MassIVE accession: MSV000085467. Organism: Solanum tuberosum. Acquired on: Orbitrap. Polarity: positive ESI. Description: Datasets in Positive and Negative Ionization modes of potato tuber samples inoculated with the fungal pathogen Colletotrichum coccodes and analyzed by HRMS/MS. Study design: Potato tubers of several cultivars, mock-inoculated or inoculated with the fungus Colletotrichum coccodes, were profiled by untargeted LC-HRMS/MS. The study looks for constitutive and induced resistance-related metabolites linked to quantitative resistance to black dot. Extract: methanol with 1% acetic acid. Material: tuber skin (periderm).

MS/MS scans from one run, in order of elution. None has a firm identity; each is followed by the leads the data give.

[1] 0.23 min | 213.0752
69.034 | 9 "C4H5O+"; 73.029 | 23 "C3H5O2+"; 85.029 | 19 "C4H5O2+"; 97.029 | 9; 110.072 | 30 "C5H8N3+"; 119.019 | 7; 143.019 | 20; 156.077 | 8 "C6H10N3O2+"; 161.030 | 30; 162.045 | 7; 195.064 | 10 "C6H12KN4O+"; 196.048 | 100 "C6H11KN3O2+"; 203.039 | 8; 213.075 | 74 "C6H14KN4O2+ (precursor)"
-> Tentatively Arginine, NC(N)=NCCCC(N)C(=O)O (C6H14N4O2, [M+K]+). This ion alone may not settle the call. Estimated probability 0.64.

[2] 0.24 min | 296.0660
86.097 | 22 "C5H12N+"; 104.107 | 100 "C5H14NO+ choline"; 236.992 | 34 "C5H11KO6P+ (*CCOP(=O)([O-])OCC(O)CO)"; 262.942 | 2; 296.066 | 63 "C8H20KNO6P+ (precursor)"
-> [M+K]+ of C8H20NO6P, probably Glycero-3-phosphocholine, C[N+](C)(C)CCOP(=O)([O-])OCC(O)CO. Estimated probability 0.87.
Candidates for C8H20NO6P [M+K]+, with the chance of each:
- 0.87 Glycero-3-phosphocholine, C[N+](C)(C)CCOP(=O)([O-])OCC(O)CO
- 0.13 something else

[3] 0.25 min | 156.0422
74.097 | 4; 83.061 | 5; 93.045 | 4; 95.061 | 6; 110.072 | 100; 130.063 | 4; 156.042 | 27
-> Unknown.

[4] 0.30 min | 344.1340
97.029 | 11 "C5H5O2+"; 107.050 | 11 "C7H7O+"; 119.050 | 14 "C8H7O+"; 123.044 | 16 "C7H7O2+"; 127.039 | 11 "C6H7O3+"; 136.076 | 31 "C8H10NO+"; 144.065 | 9 "C6H10NO3+"; 147.044 | 13 "C9H7O2+"; 148.076 | 29 "C9H10NO+"; 165.055 | 31 "C9H9O3+"; 182.081 | 19 "C9H12NO3+"; 280.118 | 35 "C14H18NO5+"; 308.113 | 37 "C15H18NO6+"; 326.123 | 100 "C15H20NO7+"
-> [M+H]+ of C15H21NO8; probably N-Fructosyl tyrosine, O=C(O)C(Cc1ccc(O)cc1)NCC1(O)OC(CO)C(O)C1O or a near isomer. Class: Carboxylic acids and derivatives. Estimated probability 0.84.
Candidates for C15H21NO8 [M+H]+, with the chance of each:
- 0.18 N-(1-deoxy-fructopyranos-1-yl)-tyrosine betaine, O=C(O)C(Cc1ccc(O)cc1)NCC1(O)OCC(O)C(O)C1O
- 0.17 N-Fructosyl tyrosine, O=C(O)C(Cc1ccc(O)cc1)NCC1(O)OC(CO)C(O)C1O
- 0.03 O=C(O)C(Cc1ccc(O)cc1)NCC(=O)C(O)C(O)C(O)CO
- 0.62 something else

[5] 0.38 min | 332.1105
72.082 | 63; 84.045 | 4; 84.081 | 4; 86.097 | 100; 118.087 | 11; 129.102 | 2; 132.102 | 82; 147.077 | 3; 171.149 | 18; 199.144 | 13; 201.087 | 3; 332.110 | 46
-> Formula candidates: C13H22N3O3S2+, score 0.14; C13H14N7O4+, score 0.13. Small ions: 171.149 C9H19N2O+, 132.102 C6H14NO2+, 118.087 C5H12NO2+, 86.097 C5H12N+, 72.082 C4H10N+.

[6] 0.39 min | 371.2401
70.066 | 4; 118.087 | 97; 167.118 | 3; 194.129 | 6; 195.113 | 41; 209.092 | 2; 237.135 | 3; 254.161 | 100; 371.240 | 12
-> Small ions: 118.087 C5H12NO2+.

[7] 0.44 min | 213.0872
70.066 | 11 "C4H8N+"; 84.082 | 3; 86.097 | 4; 110.097 | 3; 125.071 | 79 "C6H9N2O+"; 128.023 | 3; 153.066 | 22 "C7H9N2O2+"; 167.101 | 6; 185.128 | 11; 195.077 | 100 "C9H11N2O3+"
-> Tentatively O=C(O)CC1NC(=O)C2CCCN2C1=O or a related isomer (C9H12N2O4, [M+H]+). Estimated probability 0.56.
Candidates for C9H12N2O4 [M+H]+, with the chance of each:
- 0.56 O=C(O)CC1NC(=O)C2CCCN2C1=O
- 0.44 something else

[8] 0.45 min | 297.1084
70.030 | 10 "C3H4NO+"; 85.040 | 32 "C3H5N2O+"; 88.040 | 47 "C3H6NO2+"; 107.050 | 12 "C7H7O+"; 119.049 | 17 "C8H7O+"; 123.044 | 20 "C7H7O2+"; 136.076 | 100 "C8H10NO+"; 165.055 | 62 "C9H9O3+"; 182.081 | 63 "C9H12NO3+"; 216.066 | 21 "C12H10NO3+"; 237.087 | 13 "C11H13N2O4+"; 251.103 | 38 "C12H15N2O4+"; 262.071 | 17 "C13H12NO5+"; 297.108 | 23 "C13H17N2O6+ (precursor)"
-> [M+H]+ of C13H16N2O6; probably Aspartyltyrosine, NC(CC(=O)O)C(=O)NC(Cc1ccc(O)cc1)C(=O)O or a near isomer. Estimated probability 0.73.
Candidates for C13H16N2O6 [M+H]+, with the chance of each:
- 0.73 Aspartyltyrosine, NC(CC(=O)O)C(=O)NC(Cc1ccc(O)cc1)C(=O)O
- 0.04 NC(CC(=O)NC(Cc1ccc(O)cc1)C(=O)O)C(=O)O
- 0.23 something else

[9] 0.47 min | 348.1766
60.045 | 12 "C2H6NO+"; 72.082 | 16 "C4H10N+"; 74.061 | 11 "C3H8NO+"; 84.045 | 21 "C4H6NO+"; 86.097 | 100 "C5H12N+"; 102.055 | 16 "C4H8NO2+"; 106.050 | 34 "C3H8NO3+"; 136.062 | 19; 148.061 | 9 "C5H10NO4+"; 187.144 | 31 "C9H19N2O2+"; 197.128 | 23 "C10H17N2O2+"; 215.139 | 40 "C10H19N2O3+"; 235.092 | 11 "C8H15N2O6+"; 348.174 | 9 "C14H26N3O7+ (precursor)"
-> Tentatively Glu-Leu-Ser, CC(C)CC(NC(=O)C(N)CCC(=O)O)C(=O)NC(CO)C(=O)O or a related isomer (C14H25N3O7, [M+H]+). Estimated probability 0.51.
Candidates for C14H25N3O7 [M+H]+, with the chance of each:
- 0.05 Glu-Leu-Ser, CC(C)CC(NC(=O)C(N)CCC(=O)O)C(=O)NC(CO)C(=O)O
- 0.04 Leu-Glu-Ser, CC(C)CC(N)C(=O)NC(CCC(=O)O)C(=O)NC(CO)C(=O)O
- 0.04 Ile-Glu-Ser, CCC(C)C(N)C(=O)NC(CCC(=O)O)C(=O)NC(CO)C(=O)O
- 0.87 something else

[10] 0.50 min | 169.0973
70.066 | 65 "C4H8N+ pyrrolinium (proline/pyrrolidine immonium)"; 72.045 | 6 "C3H6NO+"; 96.081 | 3 "C6H10N+"; 98.061 | 22 "C5H8NO+"; 113.108 | 1; 141.102 | 6 "C7H13N2O+"; 151.087 | 2; 169.097 | 100 "C8H13N2O2+ (precursor)"
-> [M+H]+ of C8H12N2O2, probably Cyclo(-Ala-Pro), CC1N=C(O)C2CCCN2C1=O. Estimated probability 0.71.
Candidates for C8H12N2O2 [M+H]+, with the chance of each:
- 0.71 Cyclo(-Ala-Pro), CC1N=C(O)C2CCCN2C1=O
- 0.29 something else

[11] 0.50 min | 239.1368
69.070 | 4 "C5H9+"; 70.066 | 7 "C4H8N+"; 81.096 | 3; 84.045 | 4 "C4H6NO+"; 84.081 | 11 "C5H10N+"; 85.029 | 3 "C4H5O2+"; 86.097 | 6 "C5H12N+"; 129.102 | 4 "C6H13N2O+"; 136.076 | 20 "C8H10NO+"; 140.068 | 26 "C5H11NNaO2+"; 165.055 | 4; 182.081 | 7; 193.097 | 3; 239.137 | 100 "C10H20N2NaO3+ (precursor)"
-> Ion formula probably C10H20N2NaO3+. The call may need more than this one scan. Estimated probability 0.73.

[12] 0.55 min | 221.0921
86.097 | 2; 94.066 | 2; 130.065 | 26 "C9H8N+"; 132.045 | 18 "C8H6NO+"; 157.076 | 15 "C10H9N2+"; 158.060 | 49 "C10H8NO+"; 175.087 | 100 "C10H11N2O+"; 176.071 | 2; 204.066 | 3; 221.092 | 25 "C11H13N2O3+ (precursor)"
-> Tentatively Oxindolylalanine, NC(CC1C(=O)Nc2ccccc21)C(=O)O (C11H12N2O3, [M+H]+). Class: Indoles and derivatives. Estimated probability 0.64.
Candidates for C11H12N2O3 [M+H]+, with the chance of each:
- 0.64 Oxindolylalanine, NC(CC1C(=O)Nc2ccccc21)C(=O)O
- 0.04 O=C(O)C1CC2c3ccccc3NOC2N1
- 0.04 2-(3-amino-2-oxo-3,4-dihydro-1H-quinolin-4-yl)acetic acid, NC1C(=O)Nc2ccccc2C1CC(=O)O
- 0.03 O=C(O)C1CC2(O)c3ccccc3NC2N1
- 0.25 something else

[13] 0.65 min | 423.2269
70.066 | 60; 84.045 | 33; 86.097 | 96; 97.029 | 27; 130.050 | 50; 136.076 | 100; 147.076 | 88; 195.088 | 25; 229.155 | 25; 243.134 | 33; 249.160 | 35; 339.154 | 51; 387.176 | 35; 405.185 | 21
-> Ion formula probably C17H33N4O8+. What was isolated is the M+2 isotope of that ion. Estimated probability 0.58.

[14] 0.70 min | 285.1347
81.045 | 3; 82.053 | 8; 83.061 | 7 "C4H7N2+"; 110.072 | 83 "C5H8N3+"; 120.081 | 21 "C8H10N+"; 130.065 | 3; 138.066 | 2; 166.061 | 12 "C7H8N3O2+"; 212.118 | 26 "C13H14N3+"; 224.118 | 2; 240.113 | 2; 257.140 | 14 "C14H17N4O+"; 268.108 | 8 "C15H14N3O2+"; 285.134 | 100 "C15H17N4O2+ (precursor)"
-> [M+H]+ of C15H16N4O2; probably CYCLO(-HIS-PHE), O=C1NC(Cc2cnc[nH]2)C(=O)NC1Cc1ccccc1 or a near isomer. Estimated probability 0.71.
Candidates, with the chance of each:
- 0.71 CYCLO(-HIS-PHE), O=C1NC(Cc2cnc[nH]2)C(=O)NC1Cc1ccccc1 as [M+H]+
- 0.09 Phe-his, NC(Cc1ccccc1)C(=O)NC(Cc1cnc[nH]1)C(=O)O as [M+H-H2O]+
- 0.20 something else

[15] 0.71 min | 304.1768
70.030 | 13 "C3H4NO+"; 86.097 | 88 "C5H12N+"; 98.061 | 20 "C5H8NO+"; 120.081 | 15 "C8H10N+"; 127.050 | 14 "C5H7N2O2+"; 132.102 | 33 "C6H14NO2+"; 143.118 | 20 "C7H15N2O+"; 145.061 | 18; 200.107 | 10 "C13H14NO+"; 217.133 | 38 "C13H17N2O+"; 240.134 | 17; 245.129 | 94 "C14H17N2O2+"; 287.150 | 12 "C15H19N4O2+"; 304.177 | 100 "C15H22N5O2+ (precursor)"
-> [M+H]+ of C15H21N5O2; probably N=C(N)NCCCC1NC(=O)C(Cc2ccccc2)NC1=O or a near isomer. Estimated probability 0.71.
Candidates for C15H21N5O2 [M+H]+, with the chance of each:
- 0.71 N=C(N)NCCCC1NC(=O)C(Cc2ccccc2)NC1=O
- 0.29 something else
